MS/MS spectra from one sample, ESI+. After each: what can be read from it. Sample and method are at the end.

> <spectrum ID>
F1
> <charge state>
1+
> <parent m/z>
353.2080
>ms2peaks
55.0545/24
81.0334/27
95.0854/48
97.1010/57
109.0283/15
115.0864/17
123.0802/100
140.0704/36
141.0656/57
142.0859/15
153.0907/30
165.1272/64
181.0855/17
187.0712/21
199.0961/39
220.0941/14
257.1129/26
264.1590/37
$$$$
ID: Small ions: 165.1272 C11H17O+, 142.0859 C7H12NO2+, 141.0656 C6H9N2O2+, 140.0704 C7H10NO2+, 123.0802 C8H11O+, 115.0864 C5H11N2O+, 109.0283 C6H5O2+, 97.1010 C7H13+, 95.0854 C7H11+, 81.0334 C5H5O+, 55.0545 C4H7+. Observed at 3.7 min.

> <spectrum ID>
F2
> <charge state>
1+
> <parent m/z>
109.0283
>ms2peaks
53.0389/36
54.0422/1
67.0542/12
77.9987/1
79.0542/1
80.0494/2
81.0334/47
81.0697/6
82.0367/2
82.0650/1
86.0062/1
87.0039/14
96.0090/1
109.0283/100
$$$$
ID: [M+H-H2O]+ of C6H6O3; best candidate, uncertain: 5-Hydroxymethyl-2-furancarboxaldehyde, O=Cc1ccc(CO)o1. Observed at 3.8 min.
Chance of each structure: 5-Hydroxymethyl-2-furancarboxaldehyde, O=Cc1ccc(CO)o1 as [M+H-H2O]+ (0.55) | 1,4-benzoquinone, O=C1C=CC(=O)C=C1 as [M+H]+ (0.04) | something else (0.41)
Annotated peaks: m/z 109.0283 C6H5O2+ (precursor) | m/z 81.0334 C5H5O+ (loss of CO) | m/z 53.0389 C4H5+ (loss of C2O2)

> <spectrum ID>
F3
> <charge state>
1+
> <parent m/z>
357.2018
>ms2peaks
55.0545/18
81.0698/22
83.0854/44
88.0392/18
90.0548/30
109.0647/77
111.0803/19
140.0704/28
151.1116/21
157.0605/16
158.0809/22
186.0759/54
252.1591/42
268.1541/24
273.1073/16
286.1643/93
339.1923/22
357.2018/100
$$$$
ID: Ion formula probably C17H29N2O6+. This scan alone may not settle the call. Observed at 3.8 min.
Annotated peaks: m/z 357.2018 C17H29N2O6+ (precursor) | m/z 286.1643 C14H24NO5+ (loss of C3H5NO) | m/z 273.1073 C11H17N2O6+ (loss of C6H12) | m/z 268.1541 C14H22NO4+ (loss of C3H7NO2) | m/z 252.1591 C14H22NO3+ (loss of C3H7NO3) | m/z 186.0759 C8H12NO4+ (loss of C9H17NO2) | m/z 158.0809 C7H12NO3+ (loss of C10H17NO3) | m/z 157.0605 C6H9N2O3+ | m/z 151.1116 C10H15O+ | m/z 140.0704 C7H10NO2+ | m/z 111.0803 C7H11O+ | m/z 109.0647 C7H9O+ | m/z 90.0548 C3H8NO2+ | m/z 88.0392 C3H6NO2+ | m/z 83.0854 C6H11+ | m/z 81.0698 C6H9+ | m/z 55.0545 C4H7+

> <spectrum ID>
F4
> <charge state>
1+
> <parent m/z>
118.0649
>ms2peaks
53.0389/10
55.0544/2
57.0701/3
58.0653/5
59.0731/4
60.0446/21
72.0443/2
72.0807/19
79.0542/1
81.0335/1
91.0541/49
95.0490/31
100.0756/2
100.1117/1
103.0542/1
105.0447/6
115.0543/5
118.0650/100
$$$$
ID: The ion is C8H8N+. Observed at 3.8 min.

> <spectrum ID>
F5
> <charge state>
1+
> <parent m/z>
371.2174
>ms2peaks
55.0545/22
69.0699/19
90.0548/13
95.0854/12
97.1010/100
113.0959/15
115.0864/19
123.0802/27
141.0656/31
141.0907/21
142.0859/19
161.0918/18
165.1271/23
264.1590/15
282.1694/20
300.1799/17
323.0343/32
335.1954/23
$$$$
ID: Ion formula probably C18H31N2O6+. This ion alone may not settle the call. Observed at 3.9 min.
Annotated peaks: m/z 335.1954 C18H27N2O4+ (loss of 2 H2O) | m/z 300.1799 C15H26NO5+ (loss of C3H5NO) | m/z 282.1694 C15H24NO4+ (loss of C3H7NO2) | m/z 264.1590 C15H22NO3+ (loss of C3H9NO3) | m/z 165.1271 C11H17O+ | m/z 161.0918 C6H13N2O3+ | m/z 142.0859 C7H12NO2+ | m/z 141.0907 C8H13O2+ | m/z 141.0656 C6H9N2O2+ | m/z 123.0802 C8H11O+ | m/z 115.0864 C5H11N2O+ | m/z 113.0959 C7H13O+ | m/z 97.1010 C7H13+ | m/z 95.0854 C7H11+ | m/z 90.0548 C3H8NO2+ | m/z 69.0699 C5H9+ | m/z 55.0545 C4H7+

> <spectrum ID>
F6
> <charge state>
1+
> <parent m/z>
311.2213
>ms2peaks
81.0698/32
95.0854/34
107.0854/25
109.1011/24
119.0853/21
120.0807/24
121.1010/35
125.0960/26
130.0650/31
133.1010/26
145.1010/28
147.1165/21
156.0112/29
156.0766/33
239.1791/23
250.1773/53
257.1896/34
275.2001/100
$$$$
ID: Mass differences fit 2 H2O to 275.2001, 3 H2O to 257.1896. Small ions: 147.1165 C11H15+, 133.1010 C10H13+, 130.0650 C9H8N+, 125.0960 C8H13O+, 120.0807 C8H10N+, 119.0853 C9H11+, 109.1011 C8H13+, 107.0854 C8H11+, 95.0854 C7H11+, 81.0698 C6H9+. Observed at 3.9 min.

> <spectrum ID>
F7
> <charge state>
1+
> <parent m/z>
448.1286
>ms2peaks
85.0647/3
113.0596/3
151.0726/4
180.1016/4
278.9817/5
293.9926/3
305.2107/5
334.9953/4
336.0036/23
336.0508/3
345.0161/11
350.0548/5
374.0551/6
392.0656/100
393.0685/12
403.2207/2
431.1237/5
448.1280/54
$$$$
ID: Reads as metal adduct ion. Observed at 4.0 min.

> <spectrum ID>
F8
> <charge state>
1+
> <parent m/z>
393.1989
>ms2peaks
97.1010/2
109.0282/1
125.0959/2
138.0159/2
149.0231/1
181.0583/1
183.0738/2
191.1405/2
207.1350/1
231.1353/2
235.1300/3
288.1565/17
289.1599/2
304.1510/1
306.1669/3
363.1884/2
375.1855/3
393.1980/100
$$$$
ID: Ion formula probably C18H30N2NaO6+. Observed at 4.0 min.
Annotated peaks: m/z 393.1980 C18H30N2NaO6+ (precursor) | m/z 363.1884 C17H28N2NaO5+ (loss of CH2O) | m/z 306.1669 C15H25NNaO4+ (loss of C3H5NO2) | m/z 304.1510 C15H23NNaO4+ (loss of C3H7NO2) | m/z 288.1565 C15H23NNaO3+ (loss of C3H7NO3) | m/z 235.1300 C12H20NaO3+ (loss of C6H10N2O3) | m/z 231.1353 C13H20NaO2+ (loss of C5H10N2O4) | m/z 207.1350 C11H20NaO2+ (loss of C7H10N2O4) | m/z 191.1405 C11H20NaO+ | m/z 183.0738 C6H12N2NaO3+ | m/z 181.0583 C6H10N2NaO3+ | m/z 149.0231 C8H5O3+ | m/z 138.0159 C4H5NNaO3+ | m/z 125.0959 C8H13O+ | m/z 109.0282 C6H5O2+ | m/z 97.1010 C7H13+

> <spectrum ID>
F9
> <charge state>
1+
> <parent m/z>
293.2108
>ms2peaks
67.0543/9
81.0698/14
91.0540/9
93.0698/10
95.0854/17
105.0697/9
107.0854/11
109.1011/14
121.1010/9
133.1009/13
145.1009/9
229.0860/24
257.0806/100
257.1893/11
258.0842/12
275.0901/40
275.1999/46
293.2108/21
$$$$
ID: The ion is C18H29O3+. Observed at 4.1 min.

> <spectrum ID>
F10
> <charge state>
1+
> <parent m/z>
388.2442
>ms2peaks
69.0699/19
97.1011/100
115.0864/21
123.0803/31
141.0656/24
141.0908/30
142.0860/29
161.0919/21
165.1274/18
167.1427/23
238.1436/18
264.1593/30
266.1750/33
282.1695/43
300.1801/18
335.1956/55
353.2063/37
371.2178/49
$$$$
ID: Ion C18H34N3O6+, likely [M+NH4]+ of C18H30N2O6; structure open. Observed at 4.2 min.
Annotated peaks: m/z 371.2178 C18H31N2O6+ (loss of NH3) | m/z 353.2063 C18H29N2O5+ (loss of H2O + NH3) | m/z 335.1956 C18H27N2O4+ (loss of 2 H2O + NH3) | m/z 300.1801 C15H26NO5+ (loss of C3H8N2O) | m/z 282.1695 C15H24NO4+ (loss of C3H10N2O2) | m/z 266.1750 C15H24NO3+ (loss of C3H10N2O3) | m/z 264.1593 C15H22NO3+ (loss of C3H12N2O3) | m/z 238.1436 C13H20NO3+ (loss of C5H14N2O3) | m/z 167.1427 C11H19O+ | m/z 165.1274 C11H17O+ | m/z 161.0919 C6H13N2O3+ | m/z 142.0860 C7H12NO2+ | m/z 141.0908 C8H13O2+ | m/z 141.0656 C6H9N2O2+ | m/z 123.0803 C8H11O+ | m/z 115.0864 C5H11N2O+ | m/z 97.1011 C7H13+ | m/z 69.0699 C5H9+

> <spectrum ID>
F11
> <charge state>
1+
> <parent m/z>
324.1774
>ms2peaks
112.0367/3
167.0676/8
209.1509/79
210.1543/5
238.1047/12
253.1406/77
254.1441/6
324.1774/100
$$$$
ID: Ion C15H27NNaO5+, likely [M+Na]+ of C15H27NO5; structure open. Observed at 4.2 min.
Chance of each structure for C15H27NO5 [M+Na]+: CC(NC(=O)C(C)C1CCC(CC(O)C(C)C)O1)C(=O)O (in silico) (0.06) | CCC(O)C(C)C1CCC(C(C)C(=O)NC(C)C(=O)O)O1 (in silico) (0.05) | something else (0.89)
Annotated peaks: m/z 324.1774 C15H27NNaO5+ (precursor) | m/z 253.1406 C12H22NaO4+ (loss of C3H5NO) | m/z 238.1047 C10H17NNaO4+ (loss of C5H10O) | m/z 209.1509 C11H22NaO2+ (loss of C4H5NO3) | m/z 167.0676 C7H12NaO3+ (loss of C8H15NO2)

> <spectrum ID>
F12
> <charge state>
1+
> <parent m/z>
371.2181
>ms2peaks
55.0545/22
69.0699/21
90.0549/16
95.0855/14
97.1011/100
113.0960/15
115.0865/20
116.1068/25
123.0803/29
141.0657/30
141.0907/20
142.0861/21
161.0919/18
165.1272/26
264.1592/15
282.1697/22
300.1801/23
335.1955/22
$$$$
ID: Formula candidates: C18H31N2O6+, score 0.62. Top candidate: [M+H]+ of C18H30N2O6. Under C18H31N2O6+: fragment formulas: 335.1955 C18H27N2O4+, 300.1801 C15H26NO5+, 282.1697 C15H24NO4+, 264.1592 C15H22NO3+, 165.1272 C11H17O+, 161.0919 C6H13N2O3+, 142.0861 C7H12NO2+, 141.0907 C8H13O2+, 141.0657 C6H9N2O2+, 123.0803 C8H11O+, 116.1068 C6H14NO+, 115.0865 C5H11N2O+, 113.0960 C7H13O+, 97.1011 C7H13+, 95.0855 C7H11+, 90.0549 C3H8NO2+, 69.0699 C5H9+, 55.0545 C4H7+. Observed at 4.2 min.

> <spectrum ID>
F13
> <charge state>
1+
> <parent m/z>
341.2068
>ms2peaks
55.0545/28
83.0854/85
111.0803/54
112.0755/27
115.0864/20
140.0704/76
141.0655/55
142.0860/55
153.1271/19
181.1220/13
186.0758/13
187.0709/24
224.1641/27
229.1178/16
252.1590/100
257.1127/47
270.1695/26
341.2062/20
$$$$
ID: Ion formula probably C20H30NaO3+. Possibly formed in the source. Some main peaks are unassigned, so the spectrum may be mixed. Observed at 4.2 min.

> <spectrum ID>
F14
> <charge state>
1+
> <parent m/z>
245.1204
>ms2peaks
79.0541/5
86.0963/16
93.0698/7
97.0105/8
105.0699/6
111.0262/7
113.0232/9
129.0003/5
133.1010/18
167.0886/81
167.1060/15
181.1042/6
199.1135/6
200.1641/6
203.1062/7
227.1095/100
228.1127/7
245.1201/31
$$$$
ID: Mass differences fit H2O to 227.1095. Small ions: 113.0232 C5H5O3+, 93.0698 C7H9+, 79.0541 C6H7+. Observed at 4.3 min.

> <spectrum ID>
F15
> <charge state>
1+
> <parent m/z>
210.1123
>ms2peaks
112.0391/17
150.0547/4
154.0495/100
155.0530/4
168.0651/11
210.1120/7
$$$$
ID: Ion C11H16NO3+, likely [M+H]+ of C11H15NO3; structure open. Observed at 4.3 min.
Annotated peaks: m/z 210.1120 C11H16NO3+ (precursor) | m/z 168.0651 C8H10NO3+ (loss of C3H6) | m/z 154.0495 C7H8NO3+ (loss of C4H8) | m/z 112.0391 C5H6NO2+ (loss of C6H10O)

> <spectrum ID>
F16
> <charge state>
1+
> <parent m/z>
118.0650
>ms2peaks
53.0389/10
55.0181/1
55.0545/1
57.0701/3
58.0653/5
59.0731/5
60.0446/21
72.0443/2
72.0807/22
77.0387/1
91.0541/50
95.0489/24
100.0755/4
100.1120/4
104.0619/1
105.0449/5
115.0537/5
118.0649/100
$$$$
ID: Ion formula probably C8H8N+. Observed at 4.3 min.

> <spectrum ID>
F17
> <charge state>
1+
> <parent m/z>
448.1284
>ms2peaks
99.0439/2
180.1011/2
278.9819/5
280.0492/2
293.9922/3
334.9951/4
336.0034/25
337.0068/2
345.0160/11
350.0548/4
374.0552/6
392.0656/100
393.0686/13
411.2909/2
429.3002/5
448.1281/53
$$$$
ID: Reads as metal adduct ion. Observed at 4.3 min.

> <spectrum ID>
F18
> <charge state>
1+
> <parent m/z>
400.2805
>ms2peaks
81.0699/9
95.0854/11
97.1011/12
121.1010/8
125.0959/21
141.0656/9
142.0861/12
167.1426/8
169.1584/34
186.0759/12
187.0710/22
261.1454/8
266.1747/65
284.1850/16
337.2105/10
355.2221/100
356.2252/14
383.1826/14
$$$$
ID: Mass differences fit C2H7N to 355.2221. Small ions: 169.1584 C11H21O+, 167.1426 C11H19O+, 142.0861 C7H12NO2+, 141.0656 C6H9N2O2+, 125.0959 C8H13O+, 97.1011 C7H13+, 95.0854 C7H11+, 81.0699 C6H9+. Formula candidates: C20H38N3O5+, score 0.12. Observed at 4.4 min.

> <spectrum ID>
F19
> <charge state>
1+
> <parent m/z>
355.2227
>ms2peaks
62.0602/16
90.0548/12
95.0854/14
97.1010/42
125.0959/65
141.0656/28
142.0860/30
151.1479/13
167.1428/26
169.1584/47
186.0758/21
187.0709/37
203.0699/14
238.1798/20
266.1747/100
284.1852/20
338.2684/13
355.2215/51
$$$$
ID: Ion formula probably C18H31N2O5+. This scan alone may not settle the call. Observed at 4.4 min.
Annotated peaks: m/z 355.2215 C18H31N2O5+ (precursor) | m/z 284.1852 C15H26NO4+ (loss of C3H5NO) | m/z 266.1747 C15H24NO3+ (loss of C3H7NO2) | m/z 238.1798 C14H24NO2+ (loss of C4H7NO3) | m/z 187.0709 C7H11N2O4+ (loss of C11H20O) | m/z 186.0758 C8H12NO4+ (loss of C10H19NO) | m/z 169.1584 C11H21O+ (loss of C7H10N2O4) | m/z 167.1428 C11H19O+ (loss of C7H12N2O4) | m/z 151.1479 C11H19+ | m/z 142.0860 C7H12NO2+ | m/z 141.0656 C6H9N2O2+ | m/z 125.0959 C8H13O+ | m/z 97.1010 C7H13+ | m/z 95.0854 C7H11+ | m/z 90.0548 C3H8NO2+ | m/z 62.0602 C2H8NO+

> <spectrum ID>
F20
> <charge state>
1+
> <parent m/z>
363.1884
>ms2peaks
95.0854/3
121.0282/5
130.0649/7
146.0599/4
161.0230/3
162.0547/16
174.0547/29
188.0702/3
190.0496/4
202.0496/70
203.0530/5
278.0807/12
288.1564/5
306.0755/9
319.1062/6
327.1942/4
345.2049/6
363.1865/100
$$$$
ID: Ion formula probably C17H28N2NaO5+. This scan alone may not settle the call. Observed at 4.4 min.

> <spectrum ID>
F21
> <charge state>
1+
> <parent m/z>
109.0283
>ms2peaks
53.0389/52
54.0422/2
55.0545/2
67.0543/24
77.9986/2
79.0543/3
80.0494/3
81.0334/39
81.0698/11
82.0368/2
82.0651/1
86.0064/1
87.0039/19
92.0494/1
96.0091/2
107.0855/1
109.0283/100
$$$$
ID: [M+H-H2O]+ of C6H6O3; best candidate, uncertain: 5-Hydroxymethyl-2-furancarboxaldehyde, O=Cc1ccc(CO)o1. Observed at 4.5 min.
Chance of each structure: 5-Hydroxymethyl-2-furancarboxaldehyde, O=Cc1ccc(CO)o1 as [M+H-H2O]+ (0.55) | 1,4-benzoquinone, O=C1C=CC(=O)C=C1 as [M+H]+ (0.04) | something else (0.41)
Annotated peaks: m/z 109.0283 C6H5O2+ (precursor) | m/z 81.0334 C5H5O+ (loss of CO) | m/z 53.0389 C4H5+ (loss of C2O2)

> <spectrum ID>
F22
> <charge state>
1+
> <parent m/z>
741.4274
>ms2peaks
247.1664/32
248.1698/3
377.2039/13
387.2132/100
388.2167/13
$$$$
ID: Formula candidates: C39H62N2NaO10+, score 0.22. Observed at 4.5 min.

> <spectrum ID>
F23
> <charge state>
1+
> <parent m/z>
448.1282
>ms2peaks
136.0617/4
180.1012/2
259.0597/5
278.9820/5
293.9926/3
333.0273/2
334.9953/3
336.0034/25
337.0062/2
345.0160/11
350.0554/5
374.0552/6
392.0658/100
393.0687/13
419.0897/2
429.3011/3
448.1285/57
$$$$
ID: Reads as metal adduct ion. Observed at 4.5 min.

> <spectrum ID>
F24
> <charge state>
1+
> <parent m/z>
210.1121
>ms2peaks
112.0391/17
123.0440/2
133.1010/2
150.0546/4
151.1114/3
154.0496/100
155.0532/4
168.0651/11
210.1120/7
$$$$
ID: Ion C11H16NO3+, likely [M+H]+ of C11H15NO3; structure open. Observed at 4.6 min.
Annotated peaks: m/z 210.1120 C11H16NO3+ (precursor) | m/z 168.0651 C8H10NO3+ (loss of C3H6) | m/z 154.0496 C7H8NO3+ (loss of C4H8) | m/z 112.0391 C5H6NO2+ (loss of C6H10O)

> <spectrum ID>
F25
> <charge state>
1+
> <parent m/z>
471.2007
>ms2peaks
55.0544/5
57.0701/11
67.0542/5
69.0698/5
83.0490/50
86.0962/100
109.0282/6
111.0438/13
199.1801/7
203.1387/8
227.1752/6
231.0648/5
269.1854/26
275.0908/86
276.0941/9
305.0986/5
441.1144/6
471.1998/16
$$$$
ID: Small ions: 111.0438 C6H7O2+, 109.0282 C6H5O2+, 86.0962 C5H12N+, 83.0490 C5H7O+, 57.0701 C4H9+, 55.0544 C4H7+. Observed at 4.6 min.

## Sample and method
Sample origin: Alternaria
Instrument: Q Exactive
Study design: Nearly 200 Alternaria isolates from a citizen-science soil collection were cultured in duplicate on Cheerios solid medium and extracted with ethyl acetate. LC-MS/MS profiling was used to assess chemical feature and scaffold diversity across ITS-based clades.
Extract: ethyl acetate
Material: fungal culture extract
Time: 3 weeks
Method: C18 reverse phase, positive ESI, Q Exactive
Dataset: Chemical and Genetic Fungal Diversity
MassIVE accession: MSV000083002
